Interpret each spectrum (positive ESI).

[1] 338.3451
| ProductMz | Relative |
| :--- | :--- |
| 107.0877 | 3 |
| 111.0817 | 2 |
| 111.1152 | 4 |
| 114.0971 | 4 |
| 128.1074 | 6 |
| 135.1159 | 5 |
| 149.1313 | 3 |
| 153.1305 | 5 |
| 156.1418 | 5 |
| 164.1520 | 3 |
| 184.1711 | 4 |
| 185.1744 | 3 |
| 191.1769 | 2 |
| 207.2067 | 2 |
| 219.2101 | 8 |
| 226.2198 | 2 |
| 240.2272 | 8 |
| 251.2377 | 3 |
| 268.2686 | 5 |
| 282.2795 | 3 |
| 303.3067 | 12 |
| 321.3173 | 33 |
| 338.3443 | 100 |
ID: Precursor loses NH3 to 321.3173, H2O + NH3 to 303.3067. Fragments with one fitting formula: 128.1074 C7H14NO+. Retention time: 6.1 min.

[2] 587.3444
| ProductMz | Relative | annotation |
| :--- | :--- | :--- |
| 100.0412 | 34 |  |
| 102.0938 | 18 |  |
| 112.0383 | 9 | C5H6NO2+ |
| 123.0992 | 13 |  |
| 137.1084 | 11 |  |
| 138.0909 | 11 | C8H12NO+ |
| 140.0712 | 10 | C7H10NO2+ |
| 154.0878 | 39 |  |
| 169.1017 | 23 | C13H13+ |
| 170.0763 | 17 | C3H12N3O5+ |
| 183.1115 | 60 | C9H15N2O2+ |
| 184.0968 | 11 | C9H14NO3+ |
| 187.1083 | 100 | C8H15N2O3+ |
| 187.1661 | 4 | C7H19N6+ |
| 188.1102 | 6 |  |
| 200.1616 | 6 |  |
| 201.1260 | 66 | C14H17O+ |
| 202.1011 | 5 |  |
| 203.7765 | 4 |  |
| 235.0527 | 10 |  |
| 238.1237 | 26 | C16H16NO+ |
| 269.0996 | 12 |  |
| 401.2455 | 10 |  |
| 587.3478 | 18 |  |
ID: Likely desmethylenylnocardamine, O=C1CCC(=O)N(O)CCCCCNC(=O)CCC(=O)N(O)CCCCNC(=O)CCC(=O)N(O)CCCCCN1 (C26H46N6O9, [M+H]+). Retention time: 1.9 min.
Chance of each structure for C26H46N6O9 [M+H]+: 85% desmethylenylnocardamine, O=C1CCC(=O)N(O)CCCCCNC(=O)CCC(=O)N(O)CCCCNC(=O)CCC(=O)N(O)CCCCCN1; 15% not listed

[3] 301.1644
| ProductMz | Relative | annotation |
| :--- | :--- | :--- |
| 115.0503 | 21 | C4H7N2O2+ (loss of C7H14N4O2) |
| 130.0656 | 9 |  |
| 138.0909 | 21 | C8H12NO+ (loss of C3H9N5O3) |
| 138.1073 | 6 |  |
| 163.0729 | 100 | C6H7N6+ (loss of C5H14O4) |
| 163.1145 | 6 |  |
| 177.0723 | 13 |  |
ID: Ion C11H21N6O4+, likely [M+H]+ of C11H20N6O4; structure open. A better scan would help confirm this. Retention time: 2.1 min.
Chance of each structure: 15% COCNc1nc(N(CO)COC)nc(N(CO)COC)n1 as [M+H-H2O]+; 6% COCNc1nc(NC(C)=O)nc(N(COC)COC)n1 as [M+H]+; 5% COCN(CO)c1nc(NCO)nc(N(COC)COC)n1 as [M+H-H2O]+; 3% COCNc1nc(N(C)COC)nc(N(C=O)COC)n1 as [M+H]+; 71% not listed

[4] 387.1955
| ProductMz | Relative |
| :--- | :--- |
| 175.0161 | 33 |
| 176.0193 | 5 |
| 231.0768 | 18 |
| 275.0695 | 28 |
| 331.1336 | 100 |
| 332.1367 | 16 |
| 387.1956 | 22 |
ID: Candidate ion formulas, none certain: C18H31N2O5S+ (54% of fragment height). Retention time: 3.6 min.

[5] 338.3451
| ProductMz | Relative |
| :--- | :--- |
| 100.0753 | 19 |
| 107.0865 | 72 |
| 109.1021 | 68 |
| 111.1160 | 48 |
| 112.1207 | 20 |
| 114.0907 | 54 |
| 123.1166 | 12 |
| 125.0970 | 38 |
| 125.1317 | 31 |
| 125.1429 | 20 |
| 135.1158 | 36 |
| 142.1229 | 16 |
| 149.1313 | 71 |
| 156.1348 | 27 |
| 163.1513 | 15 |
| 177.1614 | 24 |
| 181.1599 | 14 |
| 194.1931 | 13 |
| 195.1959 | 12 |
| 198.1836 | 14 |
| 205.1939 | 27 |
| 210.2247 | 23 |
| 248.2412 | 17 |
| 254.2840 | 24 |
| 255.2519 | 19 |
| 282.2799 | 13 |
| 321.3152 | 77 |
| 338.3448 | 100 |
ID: Precursor loses C4H8 to 282.2799. Candidate ion formulas, none certain: C22H44NO+ (68% of fragment height). Top candidate: [M+H]+ of C22H43NO. Under C22H44NO+: main product ions: 321.3152 C22H41O+, 282.2799 C18H36NO+, 254.2840 C17H36N+, 198.1836 C12H24NO+, 149.1313 C11H17+, 142.1229 C8H16NO+, 135.1158 C10H15+, 125.1317 C9H17+, 125.0970 C8H13O+, 123.1166 C9H15+, 114.0907 C6H12NO+, 111.1160 C8H15+, 109.1021 C8H13+, 107.0865 C8H11+, 100.0753 C5H10NO+. Retention time: 6.1 min.

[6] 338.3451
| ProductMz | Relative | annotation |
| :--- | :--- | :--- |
| 109.0998 | 33 | C8H13+ |
| 111.0793 | 74 | C7H11O+ |
| 121.1007 | 100 | C9H13+ |
| 121.1438 | 10 |  |
| 138.1239 | 46 |  |
| 138.1590 | 5 |  |
| 149.1335 | 73 |  |
| 149.1624 | 12 |  |
| 199.2273 | 10 |  |
ID: Tentative composition C22H44NO+. A better scan would help confirm this. Retention time: 6.1 min.

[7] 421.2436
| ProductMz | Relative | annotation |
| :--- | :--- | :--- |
| 177.0894 | 29 |  |
| 207.0994 | 67 | C8H11N6O+ |
| 283.1533 | 100 |  |
| 284.1520 | 4 |  |
| 359.2058 | 68 | C14H27N6O5+ from *CN(COC)c1nc(N(COC)COC)nc(N(COC)COC)n1 |
| 389.2169 | 8 |  |
ID: Likely COCOCN(COC)c1nc(N(COC)COC)nc(N(COC)COC)n1 (C16H32N6O7, [M+H]+). Class: Organonitrogen compounds. Retention time: 2.9 min.
Chance of each structure for C16H32N6O7 [M+H]+: 74% COCOCN(COC)c1nc(N(COC)COC)nc(N(COC)COC)n1; 26% not listed

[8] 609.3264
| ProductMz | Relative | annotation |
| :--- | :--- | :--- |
| 106.0639 | 46 | C7H8N+ |
| 106.0865 | 10 | C4H12NO2+ |
| 108.0808 | 23 | C7H10N+ |
| 179.1104 | 50 |  |
| 195.0848 | 100 |  |
| 195.1570 | 6 |  |
| 208.0959 | 72 | C11H14NO3+ |
| 208.1155 | 20 | C7H15N5NaO+ |
| 251.1033 | 26 |  |
| 309.1866 | 57 |  |
| 309.2537 | 6 |  |
| 355.8852 | 8 |  |
| 361.2222 | 23 |  |
| 398.2161 | 17 |  |
| 409.2104 | 41 |  |
| 409.2506 | 7 |  |
| 420.2439 | 5 |  |
| 427.2145 | 5 |  |
| 436.3744 | 18 |  |
| 437.1803 | 17 |  |
| 437.2035 | 6 |  |
| 509.2913 | 54 |  |
| 509.3508 | 21 |  |
| 519.0276 | 9 |  |
| 519.2661 | 24 |  |
| 565.3314 | 25 | C25H46N6NaO7+ (loss of CO2) |
| 565.3619 | 8 |  |
| 607.1407 | 27 |  |
ID: Likely desmethylenylnocardamine, O=C1CCC(=O)N(O)CCCCCNC(=O)CCC(=O)N(O)CCCCNC(=O)CCC(=O)N(O)CCCCCN1 (C26H46N6O9, [M+Na]+). A better scan would help confirm this. Retention time: 1.9 min.
Chance of each structure for C26H46N6O9 [M+Na]+: 88% desmethylenylnocardamine, O=C1CCC(=O)N(O)CCCCCNC(=O)CCC(=O)N(O)CCCCNC(=O)CCC(=O)N(O)CCCCCN1; 12% not listed

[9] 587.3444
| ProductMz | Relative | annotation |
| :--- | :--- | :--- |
| 100.0406 | 27 |  |
| 110.0984 | 18 |  |
| 154.0856 | 21 | C8H12NO2+ |
| 166.0825 | 22 | C4H12N3O4+ |
| 169.0969 | 6 | C8H13N2O2+ |
| 170.0802 | 6 | C8H12NO3+ |
| 177.0457 | 10 |  |
| 183.1058 | 20 |  |
| 186.2199 | 5 | C12H28N+ |
| 187.1094 | 100 | C11H13N3+• |
| 187.1810 | 6 | C10H23N2O+ |
| 195.0663 | 15 |  |
| 201.1237 | 92 | C9H17N2O3+ |
| 388.2311 | 13 |  |
| 401.2343 | 6 |  |
ID: Likely desmethylenylnocardamine, O=C1CCC(=O)N(O)CCCCCNC(=O)CCC(=O)N(O)CCCCNC(=O)CCC(=O)N(O)CCCCCN1 (C26H46N6O9, [M+H]+). Class: Macrolactams. Retention time: 1.9 min.
Chance of each structure for C26H46N6O9 [M+H]+: 85% desmethylenylnocardamine, O=C1CCC(=O)N(O)CCCCCNC(=O)CCC(=O)N(O)CCCCNC(=O)CCC(=O)N(O)CCCCCN1; 15% not listed

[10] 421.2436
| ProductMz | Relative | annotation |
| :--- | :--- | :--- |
| 177.0878 | 100 |  |
| 191.1055 | 4 | C12H15O2+ |
| 207.0996 | 69 |  |
| 208.1037 | 17 |  |
| 283.1530 | 52 |  |
| 283.8388 | 5 |  |
| 329.1888 | 5 |  |
ID: Likely COCOCN(COC)c1nc(N(COC)COC)nc(N(COC)COC)n1 (C16H32N6O7, [M+H]+). Retention time: 3.0 min.
Chance of each structure for C16H32N6O7 [M+H]+: 75% COCOCN(COC)c1nc(N(COC)COC)nc(N(COC)COC)n1; 25% not listed

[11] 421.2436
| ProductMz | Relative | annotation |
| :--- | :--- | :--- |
| 177.0900 | 52 | C11H13O2+ |
| 207.0999 | 100 |  |
| 253.1430 | 13 |  |
| 283.1541 | 46 |  |
ID: Likely COCOCN(COC)c1nc(N(COC)COC)nc(N(COC)COC)n1 (C16H32N6O7, [M+H]+). Retention time: 2.9 min.
Chance of each structure for C16H32N6O7 [M+H]+: 76% COCOCN(COC)c1nc(N(COC)COC)nc(N(COC)COC)n1; 24% not listed

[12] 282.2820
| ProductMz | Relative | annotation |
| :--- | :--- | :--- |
| 100.0759 | 67 | C5H10NO+ (loss of C13H26) |
| 100.0950 | 14 |  |
| 107.0867 | 100 |  |
| 107.1320 | 6 |  |
| 109.1009 | 42 | C8H13+ (loss of C10H23NO) |
| 111.0805 | 61 | C7H11O+ (loss of C11H25N) |
| 114.0927 | 70 |  |
| 114.1290 | 6 |  |
| 121.1008 | 98 | C9H13+ (loss of C9H23NO) |
| 125.1338 | 13 |  |
| 128.1055 | 32 |  |
| 135.1197 | 47 |  |
| 139.1106 | 35 | C9H15O+ (loss of C9H21N) |
| 149.1326 | 53 | C11H17+ (loss of C7H19NO) |
| 151.1475 | 19 | C11H19+ (loss of C7H17NO) |
| 153.1306 | 19 |  |
| 177.1647 | 15 |  |
| 179.1795 | 22 | C13H23+ (loss of C5H13NO) |
| 179.1925 | 9 |  |
| 210.2297 | 10 |  |
| 247.2444 | 23 |  |
ID: Tentative composition C18H36NO+. A better scan would help confirm this. Retention time: 5.3 min.

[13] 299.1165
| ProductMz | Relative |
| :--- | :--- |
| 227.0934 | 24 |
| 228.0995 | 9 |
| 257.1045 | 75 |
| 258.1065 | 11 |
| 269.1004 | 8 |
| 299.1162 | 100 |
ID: Precursor loses C2H2O to 257.1045. Candidate ion formulas, none certain: C11H23O7S+ (53% of fragment height). Retention time: 1.7 min.

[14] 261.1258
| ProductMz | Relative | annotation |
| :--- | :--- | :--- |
| 107.0484 | 19 | C7H7O+ (loss of C7H10N2O2) |
| 111.9609 | 11 |  |
| 119.0438 | 20 | C3H7N2O3+ (loss of C11H10) |
| 130.0616 | 13 |  |
| 136.0765 | 100 | C8H10NO+ (loss of C6H7NO2) |
| 147.0451 | 35 |  |
| 154.0746 | 39 | C7H10N2O2+• |
| 233.1269 | 35 | C13H17N2O2+ (loss of CO) |
| 244.0959 | 19 | C14H14NO3+ (loss of NH3) |
ID: [M+H]+ of C14H16N2O3; probably cyclo(tyrosyl-prolyl), O=C1NC(Cc2ccc(O)cc2)C(=O)N2CCCC12 or a near isomer. Retention time: 1.5 min.
Chance of each structure for C14H16N2O3 [M+H]+: 81% cyclo(tyrosyl-prolyl), O=C1NC(Cc2ccc(O)cc2)C(=O)N2CCCC12; 19% not listed

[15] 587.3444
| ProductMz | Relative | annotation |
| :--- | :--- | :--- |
| 100.0397 | 13 | C4H6NO2+ |
| 101.0442 | 6 |  |
| 102.0924 | 100 | C5H12NO+ |
| 112.0371 | 6 |  |
| 137.1080 | 12 | C8H13N2+ |
| 140.0697 | 17 | C7H10NO2+ |
| 151.0878 | 8 |  |
| 154.0856 | 39 | C8H12NO2+ |
| 165.1029 | 9 | C9H13N2O+ |
| 166.0848 | 16 |  |
| 170.0777 | 6 | C3H12N3O5+ |
| 183.1115 | 17 | C9H15N2O2+ |
| 183.1370 | 5 | C11H19O2+ |
| 184.0940 | 10 |  |
| 187.1072 | 74 | C8H15N2O3+ |
| 187.1425 | 6 |  |
| 188.0912 | 13 | C8H14NO4+ |
| 201.1250 | 67 | C12H15N3+• |
| 218.1218 | 10 |  |
| 269.1152 | 15 |  |
| 283.1293 | 30 |  |
| 287.1236 | 5 |  |
| 301.1409 | 6 |  |
| 305.2242 | 22 |  |
| 401.2410 | 12 |  |
ID: Likely desmethylenylnocardamine, O=C1CCC(=O)N(O)CCCCCNC(=O)CCC(=O)N(O)CCCCNC(=O)CCC(=O)N(O)CCCCCN1 (C26H46N6O9, [M+H]+). Retention time: 1.8 min.
Chance of each structure for C26H46N6O9 [M+H]+: 83% desmethylenylnocardamine, O=C1CCC(=O)N(O)CCCCCNC(=O)CCC(=O)N(O)CCCCNC(=O)CCC(=O)N(O)CCCCCN1; 17% not listed

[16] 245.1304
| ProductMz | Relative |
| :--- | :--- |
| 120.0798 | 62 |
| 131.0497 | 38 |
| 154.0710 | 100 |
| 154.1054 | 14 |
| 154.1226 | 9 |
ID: Composition C14H17N2O2+; not identified further. A better scan would help confirm this. Some main peaks are unassigned, so the spectrum may be mixed. Retention time: 2.1 min.

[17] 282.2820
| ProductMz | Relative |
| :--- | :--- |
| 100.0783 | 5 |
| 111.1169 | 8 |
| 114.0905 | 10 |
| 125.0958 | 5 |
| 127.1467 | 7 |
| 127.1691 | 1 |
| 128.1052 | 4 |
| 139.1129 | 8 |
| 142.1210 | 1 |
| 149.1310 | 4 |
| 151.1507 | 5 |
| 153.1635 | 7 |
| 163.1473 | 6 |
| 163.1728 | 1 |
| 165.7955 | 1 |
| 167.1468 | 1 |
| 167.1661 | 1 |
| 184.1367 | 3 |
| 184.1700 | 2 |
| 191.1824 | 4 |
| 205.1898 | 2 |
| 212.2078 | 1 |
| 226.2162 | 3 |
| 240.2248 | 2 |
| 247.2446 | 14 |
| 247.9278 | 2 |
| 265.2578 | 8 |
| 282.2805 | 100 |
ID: Composition C18H36NO+; not identified further. A better scan would help confirm this. Retention time: 5.3 min.

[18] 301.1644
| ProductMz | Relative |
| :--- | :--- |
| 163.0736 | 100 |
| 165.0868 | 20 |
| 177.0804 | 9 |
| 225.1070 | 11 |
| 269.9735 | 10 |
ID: Ion C11H21N6O4+, likely [M+H]+ of C11H20N6O4; structure open. A better scan would help confirm this. Retention time: 2.1 min.
Chance of each structure: 15% COCNc1nc(N(CO)COC)nc(N(CO)COC)n1 as [M+H-H2O]+; 6% COCNc1nc(NC(C)=O)nc(N(COC)COC)n1 as [M+H]+; 5% COCN(CO)c1nc(NCO)nc(N(COC)COC)n1 as [M+H-H2O]+; 3% COCNc1nc(N(C)COC)nc(N(C=O)COC)n1 as [M+H]+; 71% not listed

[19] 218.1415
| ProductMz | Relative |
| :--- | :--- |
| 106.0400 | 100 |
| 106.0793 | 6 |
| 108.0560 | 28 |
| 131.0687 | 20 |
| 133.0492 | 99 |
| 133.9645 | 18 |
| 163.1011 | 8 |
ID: Composition C11H16N5+; not identified further. A better scan would help confirm this. Some main peaks are unassigned, so the spectrum may be mixed. Retention time: 2.0 min.

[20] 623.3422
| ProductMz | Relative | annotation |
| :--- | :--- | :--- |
| 177.0966 | 5 | C5H13N4O3+ |
| 178.1090 | 2 | C8H12N5+ |
| 196.0768 | 2 | C13H10NO+ |
| 202.0946 | 2 |  |
| 206.0796 | 4 |  |
| 220.1163 | 3 |  |
| 222.1340 | 2 |  |
| 223.1055 | 15 | C9H16N2NaO3+ |
| 234.1226 | 4 |  |
| 277.1152 | 2 |  |
| 279.2163 | 3 |  |
| 280.2236 | 2 |  |
| 293.1328 | 3 |  |
| 323.2082 | 10 |  |
| 362.2151 | 4 |  |
| 377.2095 | 2 |  |
| 381.2244 | 2 |  |
| 405.2091 | 2 |  |
| 423.2198 | 13 |  |
| 441.2945 | 2 |  |
| 479.2565 | 3 | C20H36N6NaO6+ (loss of C7H12O3) |
| 523.3171 | 15 |  |
| 524.3288 | 2 |  |
| 524.7910 | 3 |  |
| 551.3616 | 4 |  |
| 579.3503 | 2 | C26H48N6NaO7+ (loss of CO2) |
| 606.3190 | 2 |  |
| 623.3398 | 100 | C27H48N6NaO9+ (precursor) |
ID: [M+Na]+ of C27H48N6O9; best candidate, uncertain: deferrioxamine E, O=C1CCC(O)=NCCCCCN(O)C(=O)CCC(O)=NCCCCCN(O)C(=O)CCC(O)=NCCCCCN1O. Retention time: 1.9 min.
Chance of each structure for C27H48N6O9 [M+Na]+: 58% deferrioxamine E, O=C1CCC(O)=NCCCCCN(O)C(=O)CCC(O)=NCCCCCN(O)C(=O)CCC(O)=NCCCCCN1O; 42% not listed

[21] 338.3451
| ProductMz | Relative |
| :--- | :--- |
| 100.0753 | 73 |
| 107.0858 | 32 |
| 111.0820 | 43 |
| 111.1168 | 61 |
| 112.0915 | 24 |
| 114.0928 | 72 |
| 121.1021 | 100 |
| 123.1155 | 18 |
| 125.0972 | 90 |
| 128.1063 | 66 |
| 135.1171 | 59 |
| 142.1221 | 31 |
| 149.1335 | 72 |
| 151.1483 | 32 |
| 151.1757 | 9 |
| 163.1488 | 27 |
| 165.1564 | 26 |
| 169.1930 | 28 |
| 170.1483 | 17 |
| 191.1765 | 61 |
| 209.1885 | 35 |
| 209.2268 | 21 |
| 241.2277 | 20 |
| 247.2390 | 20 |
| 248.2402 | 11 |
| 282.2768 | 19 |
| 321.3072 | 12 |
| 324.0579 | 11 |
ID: Fragments with one fitting formula: 135.1171 C10H15+, 121.1021 C9H13+, 111.1168 C8H15+, 107.0858 C8H11+. Retention time: 6.2 min.

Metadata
Source: Salinispora oceanensis
Acquired on: 6520 Quadrupole Time-of-Flight LC/MS
Extract: ethyl acetate
Strain: CNY_673
Time: day 12
Setting: isolation site: Madeira Islands
Medium: A1 medium
Title: Salinispora chemotyping project
